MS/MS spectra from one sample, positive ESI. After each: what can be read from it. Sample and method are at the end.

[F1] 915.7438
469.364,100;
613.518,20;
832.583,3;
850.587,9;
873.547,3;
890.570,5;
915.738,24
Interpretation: Best ion formula, uncertain: C58H100NaO6+. This scan alone may not settle the call. Confidence 0.57. Retention time: 5.5 min.
Peak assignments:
- 915.738 C58H100NaO6+ (precursor)
- 469.364 C29H50NaO3+

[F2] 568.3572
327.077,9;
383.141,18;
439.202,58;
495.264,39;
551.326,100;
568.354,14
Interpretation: C34H51NO4P+; most likely C34H47O4P as [M+NH4]+. No structure assigned. Confidence 0.90. Retention time: 5.6 min.
Peak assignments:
- 568.354 C34H51NO4P+ (precursor)
- 551.326 C34H48O4P+ (loss of NH3)
- 495.264 C30H40O4P+ (loss of C4H11N)
- 439.202 C26H32O4P+
- 383.141 C22H24O4P+
- 327.077 C18H16O4P+
Ranked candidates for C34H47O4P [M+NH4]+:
- bis(2,4-ditert-butylphenyl) phenyl phosphate, CC(C)(C)c1ccc(OP(=O)(Oc2ccccc2)Oc2ccc(C(C)(C)C)cc2C(C)(C)C)c(C(C)(C)C)c1 (22%)
- CC(C)(C)c1ccc(OP(=O)(Oc2ccc(C(C)(C)C)cc2)Oc2ccc(C(C)(C)C)cc2C(C)(C)C)cc1 (in silico) (12%)
- something else (66%)

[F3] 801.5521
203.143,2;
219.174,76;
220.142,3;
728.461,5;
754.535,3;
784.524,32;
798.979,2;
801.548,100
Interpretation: [M+NH4]+ of C48H69N3O6; best candidate, uncertain: Irganox 3114, CC(C)(C)c1cc(Cn2c(=O)n(Cc3cc(C(C)(C)C)c(O)c(C(C)(C)C)c3)c(=O)n(Cc3cc(C(C)(C)C)c(O)c(C(C)(C)C)c3)c2=O)cc(C(C)(C)C)c1O. Likely class: Benzene and substituted derivatives. Confidence 0.66. Retention time: 5.7 min.
Peak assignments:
- 801.548 C48H73N4O6+ (precursor)
- 784.524 C48H70N3O6+ (loss of NH3)
- 728.461 C44H62N3O6+ (loss of C4H11N)
- 219.174 C15H23O+
Ranked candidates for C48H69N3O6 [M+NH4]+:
- Irganox 3114, CC(C)(C)c1cc(Cn2c(=O)n(Cc3cc(C(C)(C)C)c(O)c(C(C)(C)C)c3)c(=O)n(Cc3cc(C(C)(C)C)c(O)c(C(C)(C)C)c3)c2=O)cc(C(C)(C)C)c1O (66%)
- something else (34%)

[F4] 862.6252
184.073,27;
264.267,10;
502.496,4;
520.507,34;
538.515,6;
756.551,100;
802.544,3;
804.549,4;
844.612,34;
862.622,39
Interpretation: The ion is C46H88NO13+. Retention time: 5.9 min.

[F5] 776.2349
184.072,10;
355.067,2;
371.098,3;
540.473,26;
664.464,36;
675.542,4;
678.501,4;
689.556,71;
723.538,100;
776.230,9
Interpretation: Reads as siloxane background ion. This scan alone may not settle the call. Confidence 0.93. Retention time: 5.6 min.

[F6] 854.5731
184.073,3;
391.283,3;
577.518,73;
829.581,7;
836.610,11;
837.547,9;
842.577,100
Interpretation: Best ion formula, uncertain: C43H85NO13P+. Likely class: Glycerophospholipids. Confidence 0.90. Retention time: 5.6 min.
Peak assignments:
- 837.547 C43H82O13P+ (loss of NH3)
- 577.518 C37H69O4+

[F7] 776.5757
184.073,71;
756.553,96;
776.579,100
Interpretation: Best ion formula, uncertain: C42H83NO9P+. This scan alone may not settle the call. Retention time: 6.1 min.

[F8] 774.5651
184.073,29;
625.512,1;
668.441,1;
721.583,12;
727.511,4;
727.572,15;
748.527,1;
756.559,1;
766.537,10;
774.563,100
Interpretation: C42H81NO9P+; most likely C42H80NO9P as [M+H]+. No structure assigned. Retention time: 5.6 min.

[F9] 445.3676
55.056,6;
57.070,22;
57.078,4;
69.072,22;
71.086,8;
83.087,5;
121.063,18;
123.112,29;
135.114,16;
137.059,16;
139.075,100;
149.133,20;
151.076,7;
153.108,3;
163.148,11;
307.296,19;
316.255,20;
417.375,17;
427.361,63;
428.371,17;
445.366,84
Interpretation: Best ion formula, uncertain: C29H49O3+. Retention time: 5.9 min.

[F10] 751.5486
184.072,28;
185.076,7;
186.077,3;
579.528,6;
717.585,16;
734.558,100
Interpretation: Best ion formula, uncertain: C40H80O10P+. This ion alone may not settle the call. Some main peaks are unassigned, so the spectrum may be mixed. Retention time: 6.3 min.

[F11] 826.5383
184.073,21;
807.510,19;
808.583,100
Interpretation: Best ion formula, uncertain: C46H78NNaO8P+. This scan alone may not settle the call. Retention time: 5.7 min.

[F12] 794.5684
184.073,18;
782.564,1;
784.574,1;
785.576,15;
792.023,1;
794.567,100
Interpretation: Best ion formula, uncertain: C45H81NO8P+. Likely class: Glycerophospholipids. Confidence 0.81. Retention time: 6.3 min.
Peak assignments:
- 794.567 C45H81NO8P+ (precursor)
- 184.073 C5H15NO4P+

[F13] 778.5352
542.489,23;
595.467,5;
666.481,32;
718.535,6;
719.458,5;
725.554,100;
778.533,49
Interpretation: Best ion formula, uncertain: C42H78NNaO8P+. Retention time: 6.0 min.

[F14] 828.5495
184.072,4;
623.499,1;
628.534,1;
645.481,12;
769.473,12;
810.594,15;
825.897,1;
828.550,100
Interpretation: Best ion formula, uncertain: C46H80NNaO8P+. Likely class: Glycerophospholipids. Confidence 0.87. Retention time: 6.1 min.
Peak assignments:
- 828.550 C46H80NNaO8P+ (precursor)
- 769.473 C43H71NaO8P+ (loss of C3H9N)

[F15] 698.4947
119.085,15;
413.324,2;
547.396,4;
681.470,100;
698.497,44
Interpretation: Best ion formula, uncertain: C42H68NO7+. Confidence 0.58. Retention time: 6.2 min.
Peak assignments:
- 698.497 C42H68NO7+ (precursor)
- 681.470 C42H65O7+ (loss of NH3)
- 119.085 C9H11+
Ranked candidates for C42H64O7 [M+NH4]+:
- CCCCCCCCCCCCCCCCCC(=O)OCC(O)C1OC(c2ccc(C)c(C)c2)OC2COC(c3ccc(C)c(C)c3)OC21 (14%)
- something else (86%)

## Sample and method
Sample origin: Homo sapiens
Material: plasma
Data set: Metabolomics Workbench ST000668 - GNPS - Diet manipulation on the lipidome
